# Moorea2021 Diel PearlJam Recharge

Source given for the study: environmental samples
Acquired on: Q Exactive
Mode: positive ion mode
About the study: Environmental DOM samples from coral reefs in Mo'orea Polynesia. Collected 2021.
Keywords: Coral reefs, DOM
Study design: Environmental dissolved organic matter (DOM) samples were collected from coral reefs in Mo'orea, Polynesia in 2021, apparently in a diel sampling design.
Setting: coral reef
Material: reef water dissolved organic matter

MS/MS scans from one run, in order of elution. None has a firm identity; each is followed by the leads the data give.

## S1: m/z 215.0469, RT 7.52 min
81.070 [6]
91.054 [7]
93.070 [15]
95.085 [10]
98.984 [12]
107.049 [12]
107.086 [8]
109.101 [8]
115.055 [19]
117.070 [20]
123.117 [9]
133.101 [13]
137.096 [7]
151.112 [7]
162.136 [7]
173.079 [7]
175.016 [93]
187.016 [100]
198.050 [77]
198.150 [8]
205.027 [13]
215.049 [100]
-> Neutral losses: C2H4 to 187.016, H3PO4 to 117.070. Small ions: 117.070 C9H9+, 115.055 C9H7+, 107.086 C8H11+, 95.085 C7H11+, 93.070 C7H9+, 91.054 C7H7+, 81.070 C6H9+. No confident formula. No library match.

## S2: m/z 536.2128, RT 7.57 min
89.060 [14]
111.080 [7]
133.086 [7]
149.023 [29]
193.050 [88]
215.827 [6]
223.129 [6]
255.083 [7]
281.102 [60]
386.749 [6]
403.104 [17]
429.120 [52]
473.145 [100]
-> C26H34NO11+; most likely C26H30O11 as [M+NH4]+. No structure assigned.
Peaks: 473.145 C24H25O10+; 403.104 C20H19O9+; 281.102 C14H17O6+; 193.050 C10H9O4+; 149.023 C8H5O3+; 133.086 C6H13O3+; 111.080 C7H11O+; 89.060 C4H9O2+

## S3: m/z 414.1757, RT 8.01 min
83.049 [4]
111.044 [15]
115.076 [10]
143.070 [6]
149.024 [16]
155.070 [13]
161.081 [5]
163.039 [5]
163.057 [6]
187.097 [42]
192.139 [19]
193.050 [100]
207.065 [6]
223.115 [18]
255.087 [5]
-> C19H28NO9+; most likely C19H24O9 as [M+NH4]+. No structure assigned.
Peaks: 255.087 C12H15O6+; 207.065 C11H11O4+; 193.050 C10H9O4+; 192.139 C12H18NO+; 187.097 C9H15O4+; 163.039 C9H7O3+; 161.081 C7H13O4+; 155.070 C8H11O3+; 149.024 C8H5O3+; 143.070 C7H11O3+; 115.076 C6H11O2+; 111.044 C6H7O2+; 83.049 C5H7O+

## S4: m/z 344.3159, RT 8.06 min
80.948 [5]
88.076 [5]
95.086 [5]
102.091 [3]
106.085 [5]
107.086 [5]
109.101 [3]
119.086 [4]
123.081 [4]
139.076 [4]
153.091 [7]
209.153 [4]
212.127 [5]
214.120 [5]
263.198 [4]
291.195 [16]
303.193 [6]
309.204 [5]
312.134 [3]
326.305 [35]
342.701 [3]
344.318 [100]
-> C20H42NO3+; most likely C20H41NO3 as [M+H]+. No structure assigned.
Peaks: 344.318 precursor; 326.305 C20H40NO2+; 153.091 C9H13O2+; 139.076 C8H11O2+; 123.081 C8H11O+; 119.086 C9H11+; 109.101 C8H13+; 107.086 C8H11+; 102.091 C5H12NO+; 95.086 C7H11+; 88.076 C4H10NO+

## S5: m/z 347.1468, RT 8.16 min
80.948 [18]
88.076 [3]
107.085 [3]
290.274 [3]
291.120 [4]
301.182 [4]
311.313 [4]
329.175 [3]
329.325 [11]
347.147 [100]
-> Composition C17H24NaO6+; not identified further. This ion alone may not settle the call.

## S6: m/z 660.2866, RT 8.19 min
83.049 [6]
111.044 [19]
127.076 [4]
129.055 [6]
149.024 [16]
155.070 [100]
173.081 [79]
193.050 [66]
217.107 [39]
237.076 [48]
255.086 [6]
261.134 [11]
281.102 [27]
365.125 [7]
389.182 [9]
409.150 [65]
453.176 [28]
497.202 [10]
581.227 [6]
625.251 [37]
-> Neutral losses: H2O + NH3 to 625.251. Candidate ion formulas, none certain: C30H46NO15+ (97% of fragment height). If right, neutral C30H42O15, [M+NH4]+. Under C30H46NO15+: fragments: 625.251 C30H41O14+, 497.202 C24H33O11+, 453.176 C22H29O10+, 409.150 C20H25O9+, 389.182 C18H29O9+, 365.125 C18H21O8+, 281.102 C14H17O6+, 261.134 C12H21O6+, 255.086 C12H15O6+, 237.076 C12H13O5+, 217.107 C10H17O5+, 193.050 C10H9O4+, 173.081 C8H13O4+, 155.070 C8H11O3+, 149.024 C8H5O3+, 129.055 C6H9O3+, 127.076 C7H11O2+, 111.044 C6H7O2+, 83.049 C5H7O+. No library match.

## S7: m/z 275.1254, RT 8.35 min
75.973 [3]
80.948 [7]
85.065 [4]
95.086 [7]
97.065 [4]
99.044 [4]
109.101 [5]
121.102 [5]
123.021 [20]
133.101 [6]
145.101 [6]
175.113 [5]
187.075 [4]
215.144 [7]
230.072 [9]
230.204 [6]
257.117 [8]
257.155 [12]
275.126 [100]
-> Best ion formula, uncertain: C14H20NaO4+.
Peaks: 275.126 precursor; 187.075 C12H11O2+; 175.113 C12H15O+; 145.101 C11H13+; 133.101 C10H13+; 121.102 C9H13+; 109.101 C8H13+; 99.044 C5H7O2+; 97.065 C6H9O+; 95.086 C7H11+; 85.065 C5H9O+

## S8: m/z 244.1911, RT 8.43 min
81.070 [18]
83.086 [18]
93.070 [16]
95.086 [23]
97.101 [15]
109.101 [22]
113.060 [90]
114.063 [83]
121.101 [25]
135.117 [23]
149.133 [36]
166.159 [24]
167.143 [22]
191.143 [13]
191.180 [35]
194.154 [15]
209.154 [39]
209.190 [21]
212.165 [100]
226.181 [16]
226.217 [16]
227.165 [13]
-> C13H26NO3+; most likely C13H25NO3 as [M+H]+. No structure assigned.
Peaks: 227.165 C13H23O3+; 226.181 C13H24NO2+; 212.165 C12H22NO2+; 209.154 C13H21O2+; 194.154 C12H20NO+; 191.143 C13H19O+; 167.143 C11H19O+; 166.159 C11H20N+; 149.133 C11H17+; 135.117 C10H15+; 121.101 C9H13+; 113.060 C6H9O2+; 109.101 C8H13+; 97.101 C7H13+; 95.086 C7H11+; 93.070 C7H9+; 83.086 C6H11+; 81.070 C6H9+

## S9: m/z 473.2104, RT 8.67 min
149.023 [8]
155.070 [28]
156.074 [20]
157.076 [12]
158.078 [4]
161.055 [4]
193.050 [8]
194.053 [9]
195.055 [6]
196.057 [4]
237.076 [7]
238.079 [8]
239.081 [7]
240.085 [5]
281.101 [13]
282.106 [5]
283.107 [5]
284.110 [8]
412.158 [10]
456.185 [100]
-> Neutral losses: NH3 to 456.185. Small ions: 157.076 C10H9N2+. Candidate ion formulas, none certain: C17H29N8O8+ (93% of fragment height). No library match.

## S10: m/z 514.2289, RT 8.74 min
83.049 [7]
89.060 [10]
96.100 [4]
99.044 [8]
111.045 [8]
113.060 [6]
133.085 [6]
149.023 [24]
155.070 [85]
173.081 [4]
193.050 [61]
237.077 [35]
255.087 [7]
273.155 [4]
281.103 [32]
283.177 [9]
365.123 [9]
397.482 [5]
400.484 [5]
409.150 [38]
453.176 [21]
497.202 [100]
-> C24H36NO11+; most likely C24H32O11 as [M+NH4]+. No structure assigned. This scan alone may not settle the call.
Peaks: 497.202 C24H33O11+; 453.176 C22H29O10+; 409.150 C20H25O9+; 365.123 C18H21O8+; 283.177 C12H27O7+; 281.103 C14H17O6+; 255.087 C12H15O6+; 237.077 C12H13O5+; 193.050 C10H9O4+; 173.081 C8H13O4+; 155.070 C8H11O3+; 149.023 C8H5O3+; 133.085 C6H13O3+; 113.060 C6H9O2+; 111.045 C6H7O2+; 99.044 C5H7O2+; 89.060 C4H9O2+; 83.049 C5H7O+

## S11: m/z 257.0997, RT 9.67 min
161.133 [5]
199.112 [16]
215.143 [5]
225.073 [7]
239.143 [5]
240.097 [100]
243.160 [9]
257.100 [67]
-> C16H17OS+; most likely C16H16OS as [M+H]+. No structure assigned.
Peaks: 257.100 precursor; 240.097 C16H16S+•; 225.073 C15H13S+; 199.112 C14H15O+
Candidates for C16H16OS [M+H]+, with the chance of each: 3-ethyl-8-methyl-6H-benzo[c]thiochromene 5-oxide, CCc1ccc2c(c1)S(=O)Cc1cc(C)ccc1-2 4%; 2,9,9-trimethylthioxanthene 10-oxide, Cc1ccc2c(c1)C(C)(C)c1ccccc1S2=O 3%; CCc1ccc2c(c1)S(=O)c1cc(CC)ccc1-2 (in silico) 3%; not listed 90%

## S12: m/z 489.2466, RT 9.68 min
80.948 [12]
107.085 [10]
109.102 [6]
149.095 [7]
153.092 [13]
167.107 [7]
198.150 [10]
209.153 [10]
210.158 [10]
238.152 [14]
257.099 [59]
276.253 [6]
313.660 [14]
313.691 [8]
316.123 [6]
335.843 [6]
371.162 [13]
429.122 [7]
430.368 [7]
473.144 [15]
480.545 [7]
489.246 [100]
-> Small ions: 109.102 C8H13+, 107.085 C8H11+. No confident formula. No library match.

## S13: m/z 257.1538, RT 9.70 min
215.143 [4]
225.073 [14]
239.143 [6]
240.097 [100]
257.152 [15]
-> Best ion formula, uncertain: C17H21O2+. Much of the strong signal is not assigned to this ion.

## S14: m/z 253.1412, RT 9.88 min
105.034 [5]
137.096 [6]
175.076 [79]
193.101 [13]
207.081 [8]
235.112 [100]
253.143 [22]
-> C12H22NaO4+; most likely C12H22O4 as [M+Na]+. No structure assigned. Much of the strong signal is not assigned to this ion.

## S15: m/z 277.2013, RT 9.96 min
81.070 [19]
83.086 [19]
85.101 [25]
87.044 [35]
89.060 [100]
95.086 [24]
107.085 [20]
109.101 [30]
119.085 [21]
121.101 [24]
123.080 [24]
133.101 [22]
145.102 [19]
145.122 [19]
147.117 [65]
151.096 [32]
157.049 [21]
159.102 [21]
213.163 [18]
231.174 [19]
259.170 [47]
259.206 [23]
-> C14H29O5+; most likely C14H28O5 as [M+H]+. No structure assigned. This scan alone may not settle the call.
Peaks: 159.102 C8H15O3+; 151.096 C6H15O4+; 147.117 C11H15+; 145.122 C8H17O2+; 145.102 C11H13+; 133.101 C10H13+; 123.080 C8H11O+; 121.101 C9H13+; 119.085 C9H11+; 109.101 C8H13+; 107.085 C8H11+; 95.086 C7H11+; 89.060 C4H9O2+; 87.044 C4H7O2+; 85.101 C6H13+; 83.086 C6H11+; 81.070 C6H9+
Candidates for C14H28O5 [M+H]+, with the chance of each: butyl 2-[2-(2-butoxyethoxy)ethoxy]acetate, CCCCOCCOCCOCC(=O)OCCCC 10%; not listed 90%

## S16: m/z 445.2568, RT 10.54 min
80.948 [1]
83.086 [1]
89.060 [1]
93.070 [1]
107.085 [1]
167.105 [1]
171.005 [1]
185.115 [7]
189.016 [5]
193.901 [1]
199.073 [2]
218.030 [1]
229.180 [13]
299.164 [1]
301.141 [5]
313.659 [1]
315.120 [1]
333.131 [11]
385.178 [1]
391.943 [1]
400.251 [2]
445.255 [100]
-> C24H38NaO6+; most likely C24H38O6 as [M+Na]+. No structure assigned.
Peaks: 445.255 precursor; 333.131 C16H22NaO6+; 315.120 C16H20NaO5+; 301.141 C16H22NaO4+; 229.180 C13H25O3+; 199.073 C11H12NaO2+; 189.016 C8H6NaO4+; 185.115 C8H18NaO3+; 167.105 C8H16NaO2+; 107.085 C8H11+; 93.070 C7H9+; 83.086 C6H11+

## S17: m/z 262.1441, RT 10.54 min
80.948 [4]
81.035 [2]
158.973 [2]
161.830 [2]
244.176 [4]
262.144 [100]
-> Composition C15H20NO3+; not identified further. This scan alone may not settle the call.

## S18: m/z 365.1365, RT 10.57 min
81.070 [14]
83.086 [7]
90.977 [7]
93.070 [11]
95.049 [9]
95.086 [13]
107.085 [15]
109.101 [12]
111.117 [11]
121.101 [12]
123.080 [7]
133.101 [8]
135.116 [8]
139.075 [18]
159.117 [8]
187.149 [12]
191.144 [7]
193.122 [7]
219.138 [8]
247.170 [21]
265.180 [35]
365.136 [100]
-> Composition C20H22NaO5+; not identified further. Class: Benzene and substituted derivatives. This ion alone may not settle the call.
Peaks: 365.136 precursor; 219.138 C14H19O2+; 193.122 C12H17O2+; 191.144 C13H19O+; 187.149 C14H19+; 159.117 C12H15+; 139.075 C8H11O2+; 135.116 C10H15+; 133.101 C10H13+; 123.080 C8H11O+; 121.101 C9H13+; 111.117 C8H15+; 109.101 C8H13+; 107.085 C8H11+; 95.086 C7H11+; 95.049 C6H7O+; 93.070 C7H9+; 83.086 C6H11+; 81.070 C6H9+

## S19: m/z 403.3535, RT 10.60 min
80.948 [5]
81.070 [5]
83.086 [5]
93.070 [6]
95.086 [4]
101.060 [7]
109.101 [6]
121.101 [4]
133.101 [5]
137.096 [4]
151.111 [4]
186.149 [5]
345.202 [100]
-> Small ions: 133.101 C10H13+, 109.101 C8H13+, 93.070 C7H9+. No confident formula. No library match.

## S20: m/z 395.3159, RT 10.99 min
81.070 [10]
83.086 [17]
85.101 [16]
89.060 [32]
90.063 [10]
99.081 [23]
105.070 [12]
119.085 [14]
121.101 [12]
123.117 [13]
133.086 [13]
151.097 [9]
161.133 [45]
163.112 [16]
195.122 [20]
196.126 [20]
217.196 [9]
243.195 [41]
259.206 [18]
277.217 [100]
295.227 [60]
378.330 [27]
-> C24H43O4+; most likely C24H42O4 as [M+H]+. No structure assigned.
Peaks: 295.227 C18H31O3+; 277.217 C18H29O2+; 243.195 C14H27O3+; 217.196 C16H25+; 196.126 C15H16+•; 163.112 C11H15O+; 161.133 C12H17+; 151.097 C6H15O4+; 123.117 C9H15+; 121.101 C9H13+; 119.085 C9H11+; 105.070 C8H9+; 99.081 C6H11O+; 85.101 C6H13+; 83.086 C6H11+; 81.070 C6H9+

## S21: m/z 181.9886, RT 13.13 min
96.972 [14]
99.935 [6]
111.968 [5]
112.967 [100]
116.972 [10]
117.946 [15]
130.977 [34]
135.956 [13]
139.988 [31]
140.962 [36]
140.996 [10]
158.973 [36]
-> Likely inorganic or metal-containing ion.

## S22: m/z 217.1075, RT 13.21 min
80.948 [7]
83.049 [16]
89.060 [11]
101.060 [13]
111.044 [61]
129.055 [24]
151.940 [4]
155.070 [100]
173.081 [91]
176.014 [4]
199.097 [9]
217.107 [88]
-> Tentatively Lactone G (AA-DEG), O=C1CCCCC(=O)OCCOCCO1 or a related isomer (C10H16O5, [M+H]+).
Peaks: 217.107 precursor; 199.097 C10H15O4+; 173.081 C8H13O4+; 155.070 C8H11O3+; 129.055 C6H9O3+; 111.044 C6H7O2+; 101.060 C5H9O2+; 89.060 C4H9O2+; 83.049 C5H7O+
Candidates for C10H16O5 [M+H]+, with the chance of each: Lactone G (AA-DEG), O=C1CCCCC(=O)OCCOCCO1 31%; not listed 69%

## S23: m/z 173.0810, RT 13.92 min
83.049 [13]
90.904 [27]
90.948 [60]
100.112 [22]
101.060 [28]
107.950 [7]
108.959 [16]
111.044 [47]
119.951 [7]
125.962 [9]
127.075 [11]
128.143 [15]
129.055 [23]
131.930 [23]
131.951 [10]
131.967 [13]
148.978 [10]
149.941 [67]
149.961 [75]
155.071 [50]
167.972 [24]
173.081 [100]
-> Best ion formula, uncertain: C8H13O4+. May be an in-source fragment. Much of the strong signal is not assigned to this ion.
